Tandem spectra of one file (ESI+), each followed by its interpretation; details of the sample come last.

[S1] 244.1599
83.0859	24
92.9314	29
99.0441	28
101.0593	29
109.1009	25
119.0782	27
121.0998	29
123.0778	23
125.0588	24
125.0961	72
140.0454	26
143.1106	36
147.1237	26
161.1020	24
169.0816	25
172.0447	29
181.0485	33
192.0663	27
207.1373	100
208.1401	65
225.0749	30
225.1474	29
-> Precursor loses 2 H2O to 208.1401. Low-mass fragments fit 83.0859 C6H11+. No formula scored well. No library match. It comes off at 2.5 min.

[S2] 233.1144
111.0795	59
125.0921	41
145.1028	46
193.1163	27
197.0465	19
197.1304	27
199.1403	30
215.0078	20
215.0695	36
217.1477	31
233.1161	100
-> Ion formula probably C12H18NaO3+. Another ion of the same compound would help confirm this. It comes off at 3.9 min.

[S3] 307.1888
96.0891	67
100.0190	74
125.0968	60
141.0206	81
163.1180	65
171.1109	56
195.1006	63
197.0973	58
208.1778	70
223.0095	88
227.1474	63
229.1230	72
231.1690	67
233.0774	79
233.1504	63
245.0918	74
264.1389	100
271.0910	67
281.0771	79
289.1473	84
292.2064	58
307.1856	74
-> Ion formula probably C18H27O4+. Another ion of the same compound would help confirm this. Some main peaks are unassigned, so the spectrum may be mixed. It comes off at 4.5 min.

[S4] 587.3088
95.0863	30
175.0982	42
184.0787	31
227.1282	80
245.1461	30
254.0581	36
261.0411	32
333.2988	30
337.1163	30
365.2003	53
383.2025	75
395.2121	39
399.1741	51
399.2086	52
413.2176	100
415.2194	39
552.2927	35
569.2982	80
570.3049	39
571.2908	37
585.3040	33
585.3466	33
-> Precursor loses H2O to 569.2982. Tentative formulas, best first: C35H43N2O6+ 0.53; C30H43N4O8+ 0.14. Top candidate: [M+H]+ of C35H42N2O6. Under C35H43N2O6+: peaks explained: 569.2982 C35H41N2O5+, 415.2194 C23H31N2O5+, 399.2086 C26H27N2O2+, 399.1741 C25H23N2O3+, 395.2121 C27H27N2O+, 383.2025 C27H27O2+, 337.1163 C19H17N2O4+, 261.0411 C13H9O6+, 227.1282 C12H19O4+, 175.0982 C8H15O4+, 95.0863 C7H11+. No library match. It comes off at 4.9 min.

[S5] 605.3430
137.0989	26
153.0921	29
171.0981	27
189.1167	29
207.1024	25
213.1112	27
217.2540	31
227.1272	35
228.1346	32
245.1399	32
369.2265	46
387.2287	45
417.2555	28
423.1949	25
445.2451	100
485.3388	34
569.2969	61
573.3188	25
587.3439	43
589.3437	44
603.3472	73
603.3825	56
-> Precursor loses CH4O to 573.3188. No formula scored well. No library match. It comes off at 4.9 min.

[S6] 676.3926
117.0953	54
123.0421	49
172.1049	44
185.1337	54	C14H17+
187.1089	49
191.1457	45
222.1270	48	C16H16N+
223.1075	43
227.1292	100	C12H19O4+
296.1754	48
335.2214	49	C20H31O4+
337.1102	61
339.1299	45	C13H23O10+
374.2482	43
401.2035	45	C16H33O11+
433.2091	70	C20H33O10+
453.2452	51	C24H37O8+
487.2618	48
582.1847	49
623.4461	49
657.3968	50
657.4774	45
-> Ion formula probably C33H58NO13+. Another ion of the same compound would help confirm this. It comes off at 5.3 min.

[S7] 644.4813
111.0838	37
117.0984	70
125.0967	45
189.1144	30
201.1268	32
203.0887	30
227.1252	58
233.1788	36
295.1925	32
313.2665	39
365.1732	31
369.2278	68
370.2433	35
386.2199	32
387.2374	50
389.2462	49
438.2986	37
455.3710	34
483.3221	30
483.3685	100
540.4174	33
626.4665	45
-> Precursor loses H2O to 626.4665. No formula scored well. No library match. It comes off at 8.3 min.

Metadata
Acquired on: maXis
Study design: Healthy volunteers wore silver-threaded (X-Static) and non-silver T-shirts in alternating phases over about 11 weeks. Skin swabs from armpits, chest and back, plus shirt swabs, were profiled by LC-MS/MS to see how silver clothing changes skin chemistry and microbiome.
Run type: blank
Method: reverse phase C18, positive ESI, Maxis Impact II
Data set: Lululemon clothes study
Keywords: clothes, beauty
Accession: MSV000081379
